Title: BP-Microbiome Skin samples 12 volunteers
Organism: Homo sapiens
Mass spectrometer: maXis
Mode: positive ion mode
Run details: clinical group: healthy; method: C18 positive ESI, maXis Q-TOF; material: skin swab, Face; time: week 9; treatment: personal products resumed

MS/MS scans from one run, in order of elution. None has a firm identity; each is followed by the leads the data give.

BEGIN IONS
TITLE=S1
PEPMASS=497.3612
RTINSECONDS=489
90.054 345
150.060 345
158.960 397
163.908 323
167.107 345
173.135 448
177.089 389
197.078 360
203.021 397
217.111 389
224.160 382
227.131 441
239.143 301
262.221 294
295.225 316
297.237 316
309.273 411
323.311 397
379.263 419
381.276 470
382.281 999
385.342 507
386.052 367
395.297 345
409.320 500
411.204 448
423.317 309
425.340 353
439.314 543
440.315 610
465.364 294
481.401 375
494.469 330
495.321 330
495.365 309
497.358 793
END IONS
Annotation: Best ion formula, uncertain: C30H50NaO4+. Another ion of the same compound would help confirm this. Some main peaks are unassigned, so the spectrum may be mixed.

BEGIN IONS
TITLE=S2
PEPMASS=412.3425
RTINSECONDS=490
79.062 112
82.914 101
83.087 110
89.070 93
95.085 97 C7H11+
97.064 321 C6H9O+
111.083 91
123.079 320 C8H11O+
124.083 90
141.091 999 C8H13O2+
142.095 90
148.121 85
148.964 121
159.099 133
174.015 96
191.176 91
205.166 90
215.180 96 C16H23+
221.229 85
231.172 94
237.217 86
246.089 86
255.209 102
257.035 137
283.244 104 C21H31+
303.265 99
321.245 105
353.248 99
365.204 99
378.313 121
382.218 91
383.210 131
388.207 99
395.318 262 C24H43O4+ (loss of NH3)
395.372 200
396.321 171
END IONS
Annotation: Best ion formula, uncertain: C24H46NO4+. Estimated probability 0.62.

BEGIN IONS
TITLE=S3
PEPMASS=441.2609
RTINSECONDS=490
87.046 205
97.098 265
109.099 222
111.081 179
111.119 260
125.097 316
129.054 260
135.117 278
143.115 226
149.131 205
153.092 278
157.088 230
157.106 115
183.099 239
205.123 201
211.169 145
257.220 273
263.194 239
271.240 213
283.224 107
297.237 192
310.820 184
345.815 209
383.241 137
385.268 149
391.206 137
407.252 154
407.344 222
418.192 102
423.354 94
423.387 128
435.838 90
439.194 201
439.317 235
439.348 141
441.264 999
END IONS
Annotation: Best ion formula, uncertain: C25H38NaO5+. Another ion of the same compound would help confirm this.

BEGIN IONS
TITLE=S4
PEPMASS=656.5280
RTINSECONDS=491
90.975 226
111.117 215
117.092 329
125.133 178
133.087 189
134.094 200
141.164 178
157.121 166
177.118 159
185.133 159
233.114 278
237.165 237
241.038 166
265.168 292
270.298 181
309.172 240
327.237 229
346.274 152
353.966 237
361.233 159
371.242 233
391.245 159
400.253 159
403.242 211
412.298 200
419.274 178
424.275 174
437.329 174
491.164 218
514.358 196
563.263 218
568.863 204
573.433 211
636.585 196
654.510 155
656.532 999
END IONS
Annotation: Best ion formula, uncertain: C34H74NO10+. A better scan would help confirm this.

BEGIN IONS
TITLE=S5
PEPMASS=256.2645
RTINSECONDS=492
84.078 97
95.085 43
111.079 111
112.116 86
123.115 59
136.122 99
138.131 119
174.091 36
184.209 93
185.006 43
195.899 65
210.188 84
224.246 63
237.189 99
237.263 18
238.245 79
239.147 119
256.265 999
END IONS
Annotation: Best ion formula, uncertain: C16H34NO+. A better scan would help confirm this.

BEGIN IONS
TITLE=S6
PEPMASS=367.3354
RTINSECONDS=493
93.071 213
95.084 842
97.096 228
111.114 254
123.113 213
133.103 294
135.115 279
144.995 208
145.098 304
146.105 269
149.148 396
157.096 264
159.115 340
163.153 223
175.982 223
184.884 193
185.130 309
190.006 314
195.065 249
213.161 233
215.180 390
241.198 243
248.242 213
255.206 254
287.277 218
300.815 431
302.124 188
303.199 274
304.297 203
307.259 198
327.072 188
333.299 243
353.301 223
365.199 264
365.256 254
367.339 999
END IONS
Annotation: Best ion formula, uncertain: C27H43+. A better scan would help confirm this. Some main peaks are unassigned, so the spectrum may be mixed.

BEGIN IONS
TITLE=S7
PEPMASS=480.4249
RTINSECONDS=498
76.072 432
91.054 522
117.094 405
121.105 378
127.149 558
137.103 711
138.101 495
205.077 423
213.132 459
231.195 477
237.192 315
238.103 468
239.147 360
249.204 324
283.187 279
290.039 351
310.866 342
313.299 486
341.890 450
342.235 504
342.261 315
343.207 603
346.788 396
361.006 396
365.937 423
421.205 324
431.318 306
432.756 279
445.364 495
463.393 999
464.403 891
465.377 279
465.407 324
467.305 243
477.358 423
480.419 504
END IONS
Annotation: Small ions: 127.149 C9H19+, 91.054 C7H7+.

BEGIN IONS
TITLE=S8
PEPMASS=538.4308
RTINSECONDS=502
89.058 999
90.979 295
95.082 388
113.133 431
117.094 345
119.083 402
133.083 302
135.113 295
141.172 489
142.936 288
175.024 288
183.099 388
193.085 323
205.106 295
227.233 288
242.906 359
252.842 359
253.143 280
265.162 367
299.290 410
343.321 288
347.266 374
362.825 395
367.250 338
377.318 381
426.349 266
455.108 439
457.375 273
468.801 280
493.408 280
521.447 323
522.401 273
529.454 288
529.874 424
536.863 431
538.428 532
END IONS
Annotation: Mass differences fit CH3NO to 493.408. Small ions: 113.133 C8H17+, 89.058 C4H9O2+.

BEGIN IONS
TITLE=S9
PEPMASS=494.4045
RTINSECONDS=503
89.057 292
101.096 254 C6H13O+
103.078 254
107.051 254
117.092 578 C6H13O2+
133.084 324
133.106 367
145.100 243 C11H13+
167.956 292
173.153 999 C10H21O2+
177.108 254
186.130 238
214.154 810
223.134 340 C13H19O3+
231.193 286 C13H27O3+
234.171 308 C11H24NO4+
239.150 243 C10H23O6+
243.191 313
245.889 416
255.234 286 C16H31O2+
267.145 248 C11H23O7+
280.271 302
299.297 292 C19H39O2+
307.245 324 C16H35O5+
312.951 270
322.797 292
366.184 265
400.822 243
440.348 292
443.897 281
449.381 421 C25H53O6+ (loss of CH3NO)
450.387 292
478.370 243 C25H52NO7+ (loss of CH4)
479.349 319
484.363 243
494.408 632 precursor
END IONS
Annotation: Best ion formula, uncertain: C26H56NO7+. This spectrum alone may not be enough to confirm it. Estimated probability 0.57.

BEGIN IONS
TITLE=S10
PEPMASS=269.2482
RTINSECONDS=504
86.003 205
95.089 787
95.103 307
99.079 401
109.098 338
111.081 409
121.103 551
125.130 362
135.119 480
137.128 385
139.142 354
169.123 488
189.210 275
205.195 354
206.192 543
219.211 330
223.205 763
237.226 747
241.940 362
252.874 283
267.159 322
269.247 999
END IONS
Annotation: Best ion formula, uncertain: C17H33O2+. Some main peaks are unassigned, so the spectrum may be mixed.

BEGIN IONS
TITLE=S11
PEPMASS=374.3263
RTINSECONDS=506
81.070 60 C6H9+
99.116 54 C7H15+
119.118 40
125.099 44
125.128 34
142.167 37
145.124 45
148.070 42
156.138 48 C9H18NO+
173.125 31
184.887 39
200.168 37
206.889 42
207.121 34
212.801 66
213.186 999 C13H25O2+
214.009 35
214.188 119
215.830 31
219.143 55
225.191 31
242.850 44
288.923 38
294.106 37
315.188 45
329.267 52 C19H37O4+ (loss of C2H7N)
333.216 56
357.302 101 C21H41O4+ (loss of NH3)
358.307 49
370.843 40
END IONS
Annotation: Best ion formula, uncertain: C21H44NO4+. Estimated probability 0.60.
Candidates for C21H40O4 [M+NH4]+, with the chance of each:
- CCCCC(CC)C(=O)OCC(C)(C)COC(=O)C(CC)CCCC 0.17
- CCCCC(CC)C(=O)OC(OC(=O)C(CC)CCCC)C(C)(C)C 0.06
- 5-octanoyloxypentyl octanoate, CCCCCCCC(=O)OCCCCCOC(=O)CCCCCCC 0.05
- CC(C)CCCCC(=O)OCC(C)(C)COC(=O)CCCCC(C)C 0.05
- (2,2-dimethyl-3-octanoyloxypropyl) octanoate, CCCCCCCC(=O)OCC(C)(C)COC(=O)CCCCCCC 0.05
- none of these 0.62

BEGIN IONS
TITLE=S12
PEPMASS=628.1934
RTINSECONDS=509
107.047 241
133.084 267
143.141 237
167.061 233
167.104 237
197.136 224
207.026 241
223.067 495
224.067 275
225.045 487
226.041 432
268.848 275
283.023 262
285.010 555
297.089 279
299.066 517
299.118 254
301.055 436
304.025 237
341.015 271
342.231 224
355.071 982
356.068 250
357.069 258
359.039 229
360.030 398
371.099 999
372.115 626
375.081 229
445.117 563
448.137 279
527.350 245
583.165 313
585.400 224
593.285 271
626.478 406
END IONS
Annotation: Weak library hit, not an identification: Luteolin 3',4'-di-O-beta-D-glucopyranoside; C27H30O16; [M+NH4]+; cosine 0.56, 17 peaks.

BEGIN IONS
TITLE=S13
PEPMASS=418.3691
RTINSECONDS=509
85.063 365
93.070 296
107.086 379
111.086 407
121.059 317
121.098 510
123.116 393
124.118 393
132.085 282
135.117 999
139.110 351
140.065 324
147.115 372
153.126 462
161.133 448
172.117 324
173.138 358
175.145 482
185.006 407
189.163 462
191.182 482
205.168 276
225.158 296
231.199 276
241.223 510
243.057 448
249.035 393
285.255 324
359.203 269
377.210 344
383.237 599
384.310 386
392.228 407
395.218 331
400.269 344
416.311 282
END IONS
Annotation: Best ion formula, uncertain: C27H48NO2+. Some main peaks are unassigned, so the spectrum may be mixed.

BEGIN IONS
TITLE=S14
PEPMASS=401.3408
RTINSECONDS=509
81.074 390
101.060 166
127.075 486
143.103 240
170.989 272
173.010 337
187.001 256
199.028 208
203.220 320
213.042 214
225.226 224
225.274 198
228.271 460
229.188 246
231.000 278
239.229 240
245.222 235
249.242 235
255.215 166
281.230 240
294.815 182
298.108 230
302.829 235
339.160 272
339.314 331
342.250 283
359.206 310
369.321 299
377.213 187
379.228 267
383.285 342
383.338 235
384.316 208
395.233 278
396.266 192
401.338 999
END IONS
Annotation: Best ion formula, uncertain: C27H45O2+. A better scan would help confirm this. Some main peaks are unassigned, so the spectrum may be mixed.

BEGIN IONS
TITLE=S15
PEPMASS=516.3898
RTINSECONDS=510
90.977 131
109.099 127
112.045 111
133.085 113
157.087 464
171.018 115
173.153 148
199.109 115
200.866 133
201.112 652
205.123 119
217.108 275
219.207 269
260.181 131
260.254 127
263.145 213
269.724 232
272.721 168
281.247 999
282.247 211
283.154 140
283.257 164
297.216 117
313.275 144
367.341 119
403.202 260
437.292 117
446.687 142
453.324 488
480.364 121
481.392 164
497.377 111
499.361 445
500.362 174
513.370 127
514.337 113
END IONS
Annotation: Mass differences fit NH3 to 499.361.

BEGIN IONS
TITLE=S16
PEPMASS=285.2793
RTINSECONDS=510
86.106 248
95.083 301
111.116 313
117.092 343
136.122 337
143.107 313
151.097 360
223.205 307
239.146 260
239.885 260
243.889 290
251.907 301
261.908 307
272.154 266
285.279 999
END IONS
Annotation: Best ion formula, uncertain: C18H37O2+. A better scan would help confirm this.
